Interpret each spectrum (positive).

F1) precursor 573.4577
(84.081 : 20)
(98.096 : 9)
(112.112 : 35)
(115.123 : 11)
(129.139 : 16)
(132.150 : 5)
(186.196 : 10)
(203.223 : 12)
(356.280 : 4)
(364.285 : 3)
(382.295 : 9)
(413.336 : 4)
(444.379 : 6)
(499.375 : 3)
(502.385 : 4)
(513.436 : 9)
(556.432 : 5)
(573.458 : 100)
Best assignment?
Best ion formula, uncertain: C30H61N4O6+. This ion alone may not settle the call. tR 2.2 min.
Fragment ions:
84.081: C5H10N+
98.096: C6H12N+
112.112: C7H14N+
115.123: C6H15N2+
129.139: C7H17N2+
132.150: C6H18N3+
186.196: C10H24N3+
203.223: C10H27N4+
356.280: C20H38NO4+
382.295: C22H40NO4+ (C8H21N3O2 lost)
413.336: C23H45N2O4+ (C7H16N2O2 lost)
444.379: C24H50N3O4+ (C6H11NO2 lost)
499.375: C27H51N2O6+ (C3H10N2 lost)
502.385: C26H52N3O6+ (C4H9N lost)
513.436: C28H57N4O4+ (C2H4O2 lost)
556.432: C30H58N3O6+ (NH3 lost)
573.458: precursor

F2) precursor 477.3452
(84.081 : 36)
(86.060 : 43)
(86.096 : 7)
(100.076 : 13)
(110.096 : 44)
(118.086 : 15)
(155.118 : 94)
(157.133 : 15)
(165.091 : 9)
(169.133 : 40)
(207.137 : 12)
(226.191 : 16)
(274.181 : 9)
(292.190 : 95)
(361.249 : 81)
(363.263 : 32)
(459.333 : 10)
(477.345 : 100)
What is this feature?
Precursor loses H2O to 459.333. Low-mass fragments fit 118.086 C5H12NO2+, 110.096 C7H12N+, 86.096 C5H12N+, 86.060 C4H8NO+, 84.081 C5H10N+. Commonly read as 84.081 (lysine or pipecolate immonium), though other structures fit. Candidate ion formulas, none certain: C26H45N4O4+, score 0.11; C29H46N2NaO2+, score 0.09. tR 2.2 min.

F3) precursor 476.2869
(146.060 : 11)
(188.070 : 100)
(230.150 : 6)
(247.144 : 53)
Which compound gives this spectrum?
Not annotated. tR 1.4 min.

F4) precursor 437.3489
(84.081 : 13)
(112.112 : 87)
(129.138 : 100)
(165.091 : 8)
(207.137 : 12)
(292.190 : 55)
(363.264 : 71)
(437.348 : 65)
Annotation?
Best ion formula, uncertain: C24H45N4O3+. tR 1.5 min.
Fragment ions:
84.081: C5H10N+
112.112: C7H14N+
129.138: C7H17N2+
165.091: C10H13O2+
292.190: C17H26NO3+ (C7H19N3 lost)
363.264: C21H35N2O3+ (C3H10N2 lost)
437.348: precursor

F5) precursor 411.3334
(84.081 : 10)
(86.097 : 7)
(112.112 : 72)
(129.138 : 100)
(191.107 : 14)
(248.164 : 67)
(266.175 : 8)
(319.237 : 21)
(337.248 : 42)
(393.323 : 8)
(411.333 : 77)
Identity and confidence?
Best ion formula, uncertain: C22H43N4O3+. tR 1.0 min.
Fragment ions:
84.081: C5H10N+
86.097: C5H12N+
112.112: C7H14N+
129.138: C7H17N2+
191.107: C12H15O2+
266.175: C15H24NO3+ (C7H19N3 lost)
319.237: C19H31N2O2+ (C3H12N2O lost)
337.248: C19H33N2O3+ (C3H10N2 lost)
393.323: C22H41N4O2+ (H2O lost)
411.333: precursor

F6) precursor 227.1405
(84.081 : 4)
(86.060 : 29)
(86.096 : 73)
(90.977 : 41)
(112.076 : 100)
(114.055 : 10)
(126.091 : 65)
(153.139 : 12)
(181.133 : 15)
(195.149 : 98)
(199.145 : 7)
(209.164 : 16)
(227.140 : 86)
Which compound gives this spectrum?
Likely formula C11H18N2O3 ([M+H]+, ion C11H19N2O3+). A better scan would help confirm this. tR 2.0 min.
Candidates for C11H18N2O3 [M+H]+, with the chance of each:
CC(C)CC1NC(=O)C2C(O)CCN2C1=O (0.19)
cyclo(L-Leu-L-4-Hyp), CC(C)CC1NC(=O)C2CC(O)CN2C1=O (0.12)
CC(C)CC1N=C(O)C2CCC(O)N2C1=O (0.03)
other (0.66)
Fragment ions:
84.081: C5H10N+ (C6H9NO3 lost)
86.060: C4H8NO+ (C7H11NO2 lost)
86.096: C5H12N+ (C6H7NO3 lost)
112.076: C6H10NO+ (C5H9NO2 lost)
114.055: C5H8NO2+ (C6H11NO lost)
126.091: C7H12NO+ (C4H7NO2 lost)
153.139: C9H17N2+ (C2H2O3 lost)
181.133: C10H17N2O+ (CH2O2 lost)
199.145: C10H19N2O2+ (CO lost)
227.140: precursor

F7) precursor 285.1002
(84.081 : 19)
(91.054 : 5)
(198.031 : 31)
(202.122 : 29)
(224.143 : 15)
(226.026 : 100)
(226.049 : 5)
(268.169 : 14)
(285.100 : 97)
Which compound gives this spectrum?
Precursor loses C3H9N to 226.026. Low-mass fragments fit 91.054 C7H7+, 84.081 C5H10N+. Commonly read as 84.081 (lysine or pipecolate immonium), though other structures fit. Candidate ion formulas, none certain: C12H18N2O4P+, score 0.23; C13H18ClN2O3+, score 0.16. tR 1.6 min.

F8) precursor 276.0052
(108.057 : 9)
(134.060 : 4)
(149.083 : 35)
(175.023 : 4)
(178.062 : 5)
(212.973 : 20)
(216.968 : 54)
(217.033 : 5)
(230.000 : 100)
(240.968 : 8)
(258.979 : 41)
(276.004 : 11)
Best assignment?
Precursor loses NH3 to 258.979, CH2O2 to 230.000. tR 2.2 min.

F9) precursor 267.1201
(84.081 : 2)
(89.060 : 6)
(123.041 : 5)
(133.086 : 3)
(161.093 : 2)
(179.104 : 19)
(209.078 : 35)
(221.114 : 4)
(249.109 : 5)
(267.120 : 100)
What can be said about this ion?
Likely formula C12H20O5 ([M+Na]+, ion C12H20NaO5+). tR 1.9 min.
Fragment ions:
89.060: C4H9O2+ (C8H11NaO3 lost)
123.041: C5H8NaO2+ (C7H12O3 lost)
133.086: C6H13O3+ (C6H7NaO2 lost)
161.093: C9H14NaO+ (C3H6O4 lost)
179.104: C9H16NaO2+ (C3H4O3 lost)
209.078: C9H14NaO4+ (C3H6O lost)
221.114: C11H18NaO3+ (CH2O2 lost)
249.109: C12H18NaO4+ (H2O lost)
267.120: precursor

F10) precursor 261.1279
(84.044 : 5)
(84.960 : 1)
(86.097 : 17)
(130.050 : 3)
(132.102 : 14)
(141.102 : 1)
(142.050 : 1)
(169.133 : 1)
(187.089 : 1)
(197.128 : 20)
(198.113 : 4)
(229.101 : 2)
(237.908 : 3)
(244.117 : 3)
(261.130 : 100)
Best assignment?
Low-mass fragments fit 142.050 C6H8NO3+, 130.050 C5H8NO3+, 86.097 C5H12N+, 84.044 C4H6NO+. Commonly read as 86.097 (leucine or isoleucine immonium), 84.044 (glutamate or glutamine fragment), though other structures fit. Candidate ion formulas, none certain: C11H21N2O3S+, score 0.45. tR 1.1 min.

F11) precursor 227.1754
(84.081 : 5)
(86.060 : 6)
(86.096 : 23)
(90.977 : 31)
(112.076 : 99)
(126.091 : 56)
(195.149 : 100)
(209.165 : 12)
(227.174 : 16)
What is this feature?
Likely formula C12H22N2O2 ([M+H]+, ion C12H23N2O2+). tR 1.9 min.
Fragment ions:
84.081: C5H10N+ (C7H13NO2 lost)
86.060: C4H8NO+ (C8H15NO lost)
86.096: C5H12N+ (C7H11NO2 lost)
112.076: C6H10NO+ (C6H13NO lost)
126.091: C7H12NO+ (C5H11NO lost)
195.149: C11H19N2O+ (CH4O lost)
209.165: C12H21N2O+ (H2O lost)
227.174: precursor

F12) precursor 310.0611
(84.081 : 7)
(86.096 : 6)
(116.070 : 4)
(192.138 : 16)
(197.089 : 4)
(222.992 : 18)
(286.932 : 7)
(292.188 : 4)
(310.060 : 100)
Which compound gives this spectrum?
Low-mass fragments fit 86.096 C5H12N+, 84.081 C5H10N+. Commonly read as 86.096 (leucine or isoleucine immonium), 84.081 (lysine or pipecolate immonium), though other structures fit. tR 2.2 min.

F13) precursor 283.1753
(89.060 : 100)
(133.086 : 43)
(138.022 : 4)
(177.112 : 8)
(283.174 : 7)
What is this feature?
[M+H]+ of C12H26O7, probably Hexaethylene glycol, OCCOCCOCCOCCOCCOCCO. tR 1.5 min.
Candidates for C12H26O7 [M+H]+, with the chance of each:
Hexaethylene glycol, OCCOCCOCCOCCOCCOCCO (0.82)
other (0.18)
Fragment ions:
89.060: C4H9O2+ from *CCOCCO
133.086: C6H13O3+ from *CCOCCOCCO
177.112: C8H17O4+ from *CCOCCOCCOCCO
283.174: precursor

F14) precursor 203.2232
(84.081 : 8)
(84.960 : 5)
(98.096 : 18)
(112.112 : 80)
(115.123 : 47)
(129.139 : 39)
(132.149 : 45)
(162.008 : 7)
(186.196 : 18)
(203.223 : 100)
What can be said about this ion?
The ion is C10H27N4+. tR 1.5 min.
Fragment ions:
84.081: C5H10N+ (C5H17N3 lost)
98.096: C6H12N+ (C4H15N3 lost)
115.123: C6H15N2+ (C4H12N2 lost)
129.139: C7H17N2+ (C3H10N2 lost)
132.149: C6H18N3+ (C4H9N lost)
186.196: C10H24N3+ (NH3 lost)
203.223: precursor

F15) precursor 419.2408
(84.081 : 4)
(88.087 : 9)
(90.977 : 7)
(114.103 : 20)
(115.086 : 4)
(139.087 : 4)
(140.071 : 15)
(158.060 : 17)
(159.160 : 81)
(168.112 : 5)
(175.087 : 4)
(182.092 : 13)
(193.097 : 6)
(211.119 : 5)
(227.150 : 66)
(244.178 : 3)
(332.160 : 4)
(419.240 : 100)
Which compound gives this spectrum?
Low-mass fragments fit 159.160 C7H19N4+, 88.087 C3H10N3+, 84.081 C5H10N+. tR 2.0 min.

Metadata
Organism: Tunicata
Instrument: Q Exactive
Study design: Didemnid tunicates were collected around Algoa Bay, extracted for untargeted LC-MS/MS. The data were used for feature-based molecular networking and GNPS ion identity networking to explore natural products across tunicate species and sites.
Preparation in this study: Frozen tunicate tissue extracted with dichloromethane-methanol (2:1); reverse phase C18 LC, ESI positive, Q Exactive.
Extract: dichloromethane-methanol (2:1)
Material: tunicate tissue
Method: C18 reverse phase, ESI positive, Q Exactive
Study: IIN OSU South African Tunicate samples curated
MassIVE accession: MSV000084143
